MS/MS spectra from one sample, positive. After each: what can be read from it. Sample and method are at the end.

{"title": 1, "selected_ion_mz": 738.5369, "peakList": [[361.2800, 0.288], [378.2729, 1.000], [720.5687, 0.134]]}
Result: Best ion formula, uncertain: C42H77NO7P+. This scan alone may not settle the call. RT = 56.4 min

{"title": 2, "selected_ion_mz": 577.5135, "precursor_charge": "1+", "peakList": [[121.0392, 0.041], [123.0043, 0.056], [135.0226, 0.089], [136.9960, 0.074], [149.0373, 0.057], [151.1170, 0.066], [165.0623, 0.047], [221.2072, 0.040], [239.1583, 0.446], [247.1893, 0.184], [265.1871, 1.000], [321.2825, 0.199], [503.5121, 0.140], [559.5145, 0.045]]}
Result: Best ion formula, uncertain: C37H69O4+. This scan alone may not settle the call. RT = 56.1 min

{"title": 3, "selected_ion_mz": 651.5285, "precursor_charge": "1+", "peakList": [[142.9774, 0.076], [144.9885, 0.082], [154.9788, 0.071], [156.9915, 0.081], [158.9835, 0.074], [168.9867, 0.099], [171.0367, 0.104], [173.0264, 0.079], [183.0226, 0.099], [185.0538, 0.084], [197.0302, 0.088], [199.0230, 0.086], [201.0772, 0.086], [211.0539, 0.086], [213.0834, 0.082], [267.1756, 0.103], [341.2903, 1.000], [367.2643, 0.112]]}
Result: Composition C43H71O4+; not identified further. This scan alone may not settle the call. Much of the strong signal is not assigned to this ion. RT = 56.3 min

{"title": 4, "selected_ion_mz": 776.5529, "precursor_charge": "1+", "peakList": [[387.3583, 0.408], [390.2795, 1.000, "C27H36NO+"], [635.5614, 0.073], [758.6113, 0.113]]}
Result: Likely the lipid PE O-40:7 (C45H78NO7P, [M+H]+). RT = 56.0 min

{"title": 5, "selected_ion_mz": 750.5377, "precursor_charge": "1+", "peakList": [[184.0822, 0.047], [359.3284, 0.270, "C25H43O+"], [364.3148, 0.635], [387.3447, 0.246, "C23H47O4+"], [390.3317, 0.047], [392.3408, 1.000], [609.6464, 0.042], [732.5994, 0.209]]}
Result: A weak lead: PE 38:4, C43H78NO8P, [M+H-H2O]+. This scan alone may not settle the call. RT = 56.8 min

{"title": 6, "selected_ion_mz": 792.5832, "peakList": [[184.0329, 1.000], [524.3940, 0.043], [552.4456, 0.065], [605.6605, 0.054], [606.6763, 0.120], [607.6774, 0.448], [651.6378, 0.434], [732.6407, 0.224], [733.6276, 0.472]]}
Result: Best ion formula, uncertain: C46H83NO7P+. This scan alone may not settle the call. Much of the strong signal is not assigned to this ion. RT = 56.0 min

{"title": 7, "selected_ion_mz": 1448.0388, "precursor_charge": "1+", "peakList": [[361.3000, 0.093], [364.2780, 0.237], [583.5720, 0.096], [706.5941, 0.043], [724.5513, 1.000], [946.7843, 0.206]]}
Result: Best ion formula, uncertain: C82H149N2O14P2+. Another ion of the same compound would help confirm this. Much of the strong signal is not assigned to this ion. RT = 55.5 min

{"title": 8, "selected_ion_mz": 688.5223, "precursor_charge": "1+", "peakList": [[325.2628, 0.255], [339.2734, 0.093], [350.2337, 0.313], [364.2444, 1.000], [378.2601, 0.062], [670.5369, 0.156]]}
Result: Composition C38H75NO7P+; not identified further. This scan alone may not settle the call. RT = 56.5 min

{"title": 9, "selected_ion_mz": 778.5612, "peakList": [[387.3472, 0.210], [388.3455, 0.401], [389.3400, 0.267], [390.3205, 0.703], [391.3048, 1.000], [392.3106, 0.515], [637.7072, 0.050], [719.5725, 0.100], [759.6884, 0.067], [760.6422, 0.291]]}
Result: Best ion formula, uncertain: C45H79NO7P+. What was isolated is the M+2 isotope of that ion. RT = 56.1 min

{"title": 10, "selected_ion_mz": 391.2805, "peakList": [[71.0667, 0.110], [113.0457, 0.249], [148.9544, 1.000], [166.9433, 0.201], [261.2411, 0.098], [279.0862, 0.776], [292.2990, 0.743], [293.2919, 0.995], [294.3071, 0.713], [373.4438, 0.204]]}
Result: Best ion formula, uncertain: C24H39O4+. This scan alone may not settle the call. Much of the strong signal is not assigned to this ion. RT = 57.0 min

{"title": 11, "selected_ion_mz": 700.5222, "precursor_charge": "1+", "peakList": [[337.2814, 0.292], [364.2481, 1.000, "C21H34NO4+"], [390.2737, 0.056], [682.5488, 0.120]]}
Result: Composition C39H75NO7P+; not identified further. Likely class: Glycerophospholipids. This scan alone may not settle the call. RT = 55.7 min

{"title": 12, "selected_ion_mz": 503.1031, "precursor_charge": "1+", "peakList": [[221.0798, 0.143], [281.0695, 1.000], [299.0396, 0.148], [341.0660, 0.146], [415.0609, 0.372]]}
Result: Likely siloxane background ion. This scan alone may not settle the call. RT = 55.8 min

{"title": 13, "selected_ion_mz": 808.5767, "precursor_charge": "1+", "peakList": [[146.9814, 1.000, "C2H5NaO4P+"], [184.0728, 0.239], [265.2520, 0.047, "C18H33O+"], [467.2521, 0.082, "C23H41NaO6P+"], [603.5333, 0.464, "C39H71O4+"], [604.5369, 0.115], [625.5150, 0.849], [626.5179, 0.211], [749.5068, 0.234, "C41H75NaO8P+ (C3H9N lost)"], [750.5118, 0.065], [808.5801, 0.093, "C44H84NNaO8P+ precursor"]]}
Result: Composition C44H84NNaO8P+; not identified further. Likely class: Glycerophospholipids. RT = 55.9 min

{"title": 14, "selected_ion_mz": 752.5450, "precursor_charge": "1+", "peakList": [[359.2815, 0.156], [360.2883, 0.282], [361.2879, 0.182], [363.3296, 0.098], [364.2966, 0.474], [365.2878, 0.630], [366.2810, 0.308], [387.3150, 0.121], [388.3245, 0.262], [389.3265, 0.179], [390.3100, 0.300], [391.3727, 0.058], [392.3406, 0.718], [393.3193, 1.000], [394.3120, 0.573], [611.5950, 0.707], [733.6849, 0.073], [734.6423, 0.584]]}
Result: Composition C43H77NO7P+; not identified further. What was isolated is the M+2 isotope of that ion. RT = 56.8 min

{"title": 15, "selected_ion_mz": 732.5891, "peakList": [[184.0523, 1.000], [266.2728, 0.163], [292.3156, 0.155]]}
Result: A weak lead: PC O-33:1, C41H82NO7P, [M+H]+. This scan alone may not settle the call. RT = 55.9 min

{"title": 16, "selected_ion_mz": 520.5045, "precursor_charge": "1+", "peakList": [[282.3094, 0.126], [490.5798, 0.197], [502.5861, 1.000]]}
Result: Likely inorganic or metal-containing ion. RT = 56.0 min

{"title": 17, "selected_ion_mz": 832.5742, "precursor_charge": "1+", "peakList": [[95.0850, 0.047, "C7H11+"], [119.0851, 0.041, "C9H11+"], [146.9814, 1.000, "C2H5NaO4P+"], [184.0728, 0.370], [341.3039, 0.173, "C21H41O3+"], [489.2365, 0.097, "C25H39NaO6P+"], [627.5328, 0.109], [649.5148, 0.617], [650.5197, 0.106]]}
Result: Ion C46H84NNaO8P+, likely [M+Na]+ of C46H84NO8P; structure open. Likely class: Glycerophospholipids. RT = 56.4 min

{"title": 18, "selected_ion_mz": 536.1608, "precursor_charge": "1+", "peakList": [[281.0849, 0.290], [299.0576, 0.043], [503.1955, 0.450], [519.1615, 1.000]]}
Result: Likely siloxane background ion. This scan alone may not settle the call. RT = 55.6 min

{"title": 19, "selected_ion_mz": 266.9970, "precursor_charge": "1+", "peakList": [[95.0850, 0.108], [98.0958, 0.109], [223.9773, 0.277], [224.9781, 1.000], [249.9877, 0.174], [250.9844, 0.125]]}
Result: Likely inorganic or metal-containing ion. This scan alone may not settle the call. RT = 55.8 min

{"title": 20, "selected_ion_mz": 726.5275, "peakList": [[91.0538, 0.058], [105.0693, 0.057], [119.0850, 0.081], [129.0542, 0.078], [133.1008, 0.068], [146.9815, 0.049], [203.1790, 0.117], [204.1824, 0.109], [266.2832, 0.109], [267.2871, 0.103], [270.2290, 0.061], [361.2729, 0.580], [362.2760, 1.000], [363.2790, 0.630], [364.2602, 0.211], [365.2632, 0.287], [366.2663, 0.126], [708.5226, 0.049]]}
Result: Low-mass fragments fit 133.1008 C10H13+, 129.0542 C6H9O3+, 119.0850 C9H11+, 105.0693 C8H9+, 91.0538 C7H7+. Formula: undetermined. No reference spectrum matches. RT = 55.4 min

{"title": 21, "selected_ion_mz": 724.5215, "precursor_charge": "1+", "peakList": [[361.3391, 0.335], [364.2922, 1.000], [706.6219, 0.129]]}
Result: Best ion formula, uncertain: C41H75NO7P+. This scan alone may not settle the call. RT = 56.0 min

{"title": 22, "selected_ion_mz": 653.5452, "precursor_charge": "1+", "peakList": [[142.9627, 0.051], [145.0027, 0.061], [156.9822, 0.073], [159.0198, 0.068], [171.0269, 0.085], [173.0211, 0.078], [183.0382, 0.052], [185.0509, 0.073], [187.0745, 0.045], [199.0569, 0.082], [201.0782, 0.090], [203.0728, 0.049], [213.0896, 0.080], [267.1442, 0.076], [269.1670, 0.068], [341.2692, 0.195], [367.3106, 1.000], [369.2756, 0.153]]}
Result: Composition C43H73O4+; not identified further. This scan alone may not settle the call. Much of the strong signal is not assigned to this ion. RT = 57.1 min

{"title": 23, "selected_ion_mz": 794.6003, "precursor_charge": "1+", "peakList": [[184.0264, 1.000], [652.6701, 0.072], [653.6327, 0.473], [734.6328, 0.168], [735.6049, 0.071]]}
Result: Best ion formula, uncertain: C46H85NO7P+. This scan alone may not settle the call. Much of the strong signal is not assigned to this ion. RT = 56.7 min

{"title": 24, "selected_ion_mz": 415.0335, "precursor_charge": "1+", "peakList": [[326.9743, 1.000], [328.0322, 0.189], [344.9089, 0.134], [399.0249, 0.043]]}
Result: Likely inorganic or metal-containing ion. This scan alone may not settle the call. RT = 55.7 min

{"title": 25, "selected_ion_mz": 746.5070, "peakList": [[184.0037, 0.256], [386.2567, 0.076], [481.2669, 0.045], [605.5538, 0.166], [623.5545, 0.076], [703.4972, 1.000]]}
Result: Best ion formula, uncertain: C41H74NNaO7P+. This scan alone may not settle the call. RT = 55.6 min

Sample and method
Source: Homo sapiens
Mass spectrometer: LTQ Orbitrap Velos
This injection: material: Calu-3 2B4 cells; time: 0 hours; method: lipidomics, positive mode; treatment: MERS-CoV delta16 mutant infection
Study: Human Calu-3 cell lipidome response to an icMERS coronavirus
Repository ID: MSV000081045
